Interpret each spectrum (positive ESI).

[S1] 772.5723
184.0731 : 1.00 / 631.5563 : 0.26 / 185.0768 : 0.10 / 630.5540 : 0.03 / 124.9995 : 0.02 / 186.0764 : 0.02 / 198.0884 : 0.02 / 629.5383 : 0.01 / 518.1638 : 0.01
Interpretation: Tentative composition C43H81NO8P+. What was isolated is the M+2 isotope of that ion. Retention time: 57.8 min.

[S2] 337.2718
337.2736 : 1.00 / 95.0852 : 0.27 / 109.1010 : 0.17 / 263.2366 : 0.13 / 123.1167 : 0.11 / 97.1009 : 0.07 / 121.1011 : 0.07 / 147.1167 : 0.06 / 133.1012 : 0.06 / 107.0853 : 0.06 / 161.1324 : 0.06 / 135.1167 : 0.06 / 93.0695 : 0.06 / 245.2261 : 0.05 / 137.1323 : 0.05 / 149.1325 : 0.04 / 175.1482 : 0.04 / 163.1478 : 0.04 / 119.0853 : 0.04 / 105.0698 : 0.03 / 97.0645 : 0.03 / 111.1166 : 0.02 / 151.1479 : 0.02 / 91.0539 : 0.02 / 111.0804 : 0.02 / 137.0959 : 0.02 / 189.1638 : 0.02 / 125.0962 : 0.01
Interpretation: Likely the lipid MG 18:2 (C21H38O4, [M+H-H2O]+). Retention time: 59.2 min.
Assigned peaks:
91.0539 = C7H7+
93.0695 = C7H9+
95.0852 = C7H11+
97.0645 = C6H9O+
97.1009 = C7H13+
105.0698 = C8H9+
107.0853 = C8H11+
109.1010 = C8H13+
111.0804 = C7H11O+
111.1166 = C8H15+
119.0853 = C9H11+
121.1011 = C9H13+
123.1167 = C9H15+
125.0962 = C8H13O+
133.1012 = C10H13+
135.1167 = C10H15+
137.0959 = C9H13O+
137.1323 = C10H17+
147.1167 = C11H15+ loss of C10H22O3
149.1325 = C11H17+ loss of C10H20O3
151.1479 = C11H19+ loss of C10H18O3
161.1324 = C12H17+ loss of C9H20O3
163.1478 = C12H19+ loss of C9H18O3
175.1482 = C13H19+ loss of C8H18O3
189.1638 = C14H21+ loss of C7H16O3
245.2261 = C18H29+ loss of C3H8O3
263.2366 = C18H31O+ loss of C3H6O2
337.2736 = precursor

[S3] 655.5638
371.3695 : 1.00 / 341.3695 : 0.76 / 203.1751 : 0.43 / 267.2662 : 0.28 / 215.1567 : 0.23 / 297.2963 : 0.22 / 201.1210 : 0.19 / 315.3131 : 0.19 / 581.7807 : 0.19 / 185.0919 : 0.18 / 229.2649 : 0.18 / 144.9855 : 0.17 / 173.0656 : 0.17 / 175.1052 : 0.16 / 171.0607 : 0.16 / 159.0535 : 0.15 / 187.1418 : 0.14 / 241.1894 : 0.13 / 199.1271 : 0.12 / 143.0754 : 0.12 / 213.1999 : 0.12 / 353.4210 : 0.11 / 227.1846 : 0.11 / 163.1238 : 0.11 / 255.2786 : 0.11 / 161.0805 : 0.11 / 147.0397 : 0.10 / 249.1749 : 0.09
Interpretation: Ion formula C43H75O4+; adduct and structure open. A better scan would help confirm this. Some main peaks are unassigned, so the spectrum may be mixed. Retention time: 58.6 min.

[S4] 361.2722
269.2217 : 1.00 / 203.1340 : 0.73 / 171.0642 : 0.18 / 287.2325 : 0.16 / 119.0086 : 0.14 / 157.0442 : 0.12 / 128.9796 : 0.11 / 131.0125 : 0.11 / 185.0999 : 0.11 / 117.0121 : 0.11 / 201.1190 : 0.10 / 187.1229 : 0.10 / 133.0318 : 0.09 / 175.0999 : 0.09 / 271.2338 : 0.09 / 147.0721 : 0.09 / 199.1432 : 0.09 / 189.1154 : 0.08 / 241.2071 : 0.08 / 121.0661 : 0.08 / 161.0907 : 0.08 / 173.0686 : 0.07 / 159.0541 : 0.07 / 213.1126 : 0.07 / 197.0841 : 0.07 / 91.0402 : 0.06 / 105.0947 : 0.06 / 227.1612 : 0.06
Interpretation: Tentative composition C23H37O3+. Some main peaks are unassigned, so the spectrum may be mixed. Retention time: 58.3 min.

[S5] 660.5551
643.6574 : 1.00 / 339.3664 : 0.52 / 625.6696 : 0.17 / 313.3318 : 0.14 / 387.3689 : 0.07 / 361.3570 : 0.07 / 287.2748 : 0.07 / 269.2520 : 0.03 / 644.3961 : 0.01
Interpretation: Ion formula C41H74NO5+; adduct and structure open. A better scan would help confirm this. Some main peaks are unassigned, so the spectrum may be mixed. Retention time: 59.1 min.

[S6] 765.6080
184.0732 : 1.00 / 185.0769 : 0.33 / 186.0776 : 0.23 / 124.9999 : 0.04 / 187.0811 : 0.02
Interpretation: Tentative composition C41H86N2O8P+. A better scan would help confirm this. Retention time: 58.9 min.
Assigned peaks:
184.0732 = C5H15NO4P+
186.0776 = C11H10N2O+•

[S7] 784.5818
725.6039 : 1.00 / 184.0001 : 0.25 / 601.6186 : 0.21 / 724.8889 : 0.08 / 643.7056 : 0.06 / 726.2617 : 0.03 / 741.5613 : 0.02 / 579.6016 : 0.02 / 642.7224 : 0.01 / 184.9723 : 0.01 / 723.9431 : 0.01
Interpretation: Tentative composition C44H83NO8P+. Some main peaks are unassigned, so the spectrum may be mixed. Retention time: 59.0 min.

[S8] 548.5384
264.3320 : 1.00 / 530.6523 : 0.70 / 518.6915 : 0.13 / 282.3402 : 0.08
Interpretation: Ion formula C36H70NO2+; adduct and structure open. A better scan would help confirm this. Some main peaks are unassigned, so the spectrum may be mixed. Retention time: 58.5 min.

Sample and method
Source: Papio anubis
Instrument: LTQ Orbitrap Velos (Thermo Scientific)
Material: fetal cardiac tissue
Title: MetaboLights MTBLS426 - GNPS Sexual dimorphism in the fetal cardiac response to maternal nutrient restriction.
